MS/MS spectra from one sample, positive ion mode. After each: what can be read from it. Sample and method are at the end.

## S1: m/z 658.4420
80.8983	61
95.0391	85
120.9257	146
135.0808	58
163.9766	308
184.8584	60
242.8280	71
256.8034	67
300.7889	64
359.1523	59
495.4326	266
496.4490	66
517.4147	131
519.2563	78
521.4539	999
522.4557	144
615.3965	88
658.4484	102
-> Likely the lipid PE 28:0 (C33H66NO8P, [M+Na]+). This scan alone may not settle the call. Eluted at 9.3 min.
Peak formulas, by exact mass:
- 135.0808 C9H11O+
- 521.4539 C31H62NaO4+ (loss of C2H4NO4P)
- 615.3965 C31H61NaO8P+ (loss of C2H5N)
- 658.4484 C33H66NNaO8P+ precursor

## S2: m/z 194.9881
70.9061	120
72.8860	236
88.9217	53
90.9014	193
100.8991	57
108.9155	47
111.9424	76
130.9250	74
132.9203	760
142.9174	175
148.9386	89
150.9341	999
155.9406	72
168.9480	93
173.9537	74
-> Likely inorganic or metal-containing ion. Eluted at 9.8 min.

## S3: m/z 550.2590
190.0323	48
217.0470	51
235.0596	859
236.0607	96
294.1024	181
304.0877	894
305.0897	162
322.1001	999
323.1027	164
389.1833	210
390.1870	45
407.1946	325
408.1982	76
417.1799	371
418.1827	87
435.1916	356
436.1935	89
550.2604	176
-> Formula candidates: C27H40N3O7S+, score 0.13. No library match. Eluted at 2.4 min.

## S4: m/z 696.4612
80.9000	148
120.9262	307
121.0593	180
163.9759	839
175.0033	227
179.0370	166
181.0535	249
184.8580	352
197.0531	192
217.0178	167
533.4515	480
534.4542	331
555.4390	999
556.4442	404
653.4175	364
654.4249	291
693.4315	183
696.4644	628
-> Tentative composition C38H67NO8P+. Eluted at 7.6 min.

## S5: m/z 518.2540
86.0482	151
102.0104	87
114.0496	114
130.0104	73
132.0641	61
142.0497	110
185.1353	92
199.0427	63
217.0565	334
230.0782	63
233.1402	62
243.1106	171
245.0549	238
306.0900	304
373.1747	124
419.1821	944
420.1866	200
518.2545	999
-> By mass alone: 142.0497 C6H8NO3+, 132.0641 C5H10NO3+. No confident formula. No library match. Eluted at 2.9 min.

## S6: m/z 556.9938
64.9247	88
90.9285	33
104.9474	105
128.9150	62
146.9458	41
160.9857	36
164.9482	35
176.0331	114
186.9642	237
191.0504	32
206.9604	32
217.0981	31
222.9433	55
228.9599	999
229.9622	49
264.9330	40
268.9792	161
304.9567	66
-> Likely inorganic or metal-containing ion. Eluted at 9.5 min.

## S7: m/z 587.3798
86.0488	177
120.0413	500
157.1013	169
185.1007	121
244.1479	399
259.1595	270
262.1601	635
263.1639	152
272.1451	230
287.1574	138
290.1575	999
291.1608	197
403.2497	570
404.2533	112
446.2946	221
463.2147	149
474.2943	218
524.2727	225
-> By mass alone: 157.1013 C12H13+. No confident formula. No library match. Eluted at 5.0 min.

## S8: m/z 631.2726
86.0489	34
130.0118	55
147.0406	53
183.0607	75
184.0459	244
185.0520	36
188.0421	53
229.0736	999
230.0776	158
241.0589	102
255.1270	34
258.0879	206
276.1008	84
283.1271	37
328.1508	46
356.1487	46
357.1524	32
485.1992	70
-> Formula candidates: C28H43N2O14+, score 0.08. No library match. Eluted at 3.0 min.

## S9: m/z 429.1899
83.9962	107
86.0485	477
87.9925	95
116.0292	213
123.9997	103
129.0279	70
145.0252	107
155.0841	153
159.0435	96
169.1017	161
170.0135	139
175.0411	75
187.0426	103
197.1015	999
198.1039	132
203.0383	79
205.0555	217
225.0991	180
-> By mass alone: 169.1017 C13H13+. No confident formula. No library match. Eluted at 2.5 min.

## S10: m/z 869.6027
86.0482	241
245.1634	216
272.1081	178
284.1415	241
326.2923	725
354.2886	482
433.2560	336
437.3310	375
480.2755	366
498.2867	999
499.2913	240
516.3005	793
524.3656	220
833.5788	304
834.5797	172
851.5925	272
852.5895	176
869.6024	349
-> Neutral losses: H2O to 851.5925, 2 H2O to 833.5788. No confident formula. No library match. Eluted at 6.0 min.

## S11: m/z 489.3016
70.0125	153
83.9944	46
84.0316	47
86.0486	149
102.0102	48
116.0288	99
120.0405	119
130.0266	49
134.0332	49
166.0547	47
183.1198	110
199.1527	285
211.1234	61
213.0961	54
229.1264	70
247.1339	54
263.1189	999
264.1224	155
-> Formula candidates: C24H45N2O6S+, score 0.08. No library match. Eluted at 3.3 min.

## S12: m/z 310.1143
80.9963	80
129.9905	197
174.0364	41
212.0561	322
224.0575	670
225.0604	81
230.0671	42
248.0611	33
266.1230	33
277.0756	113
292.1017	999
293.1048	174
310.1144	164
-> Neutral losses: H2O to 292.1017. No confident formula. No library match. Eluted at 3.1 min.

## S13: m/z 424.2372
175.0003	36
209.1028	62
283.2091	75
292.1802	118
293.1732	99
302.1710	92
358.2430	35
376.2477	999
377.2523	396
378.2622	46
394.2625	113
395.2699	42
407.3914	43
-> Formula candidates: C19H38NO7S+, score 0.14. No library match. Eluted at 4.4 min.

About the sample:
Species: Photobacterium galatheae
Instrument: impact HD
Preparation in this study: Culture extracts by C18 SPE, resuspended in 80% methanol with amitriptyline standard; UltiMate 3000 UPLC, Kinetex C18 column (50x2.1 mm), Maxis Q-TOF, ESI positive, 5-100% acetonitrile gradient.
Setting: growth temperature 28 C
Strain: DSM 100496
Extract: water
Medium: DSMZ medium 535
Study: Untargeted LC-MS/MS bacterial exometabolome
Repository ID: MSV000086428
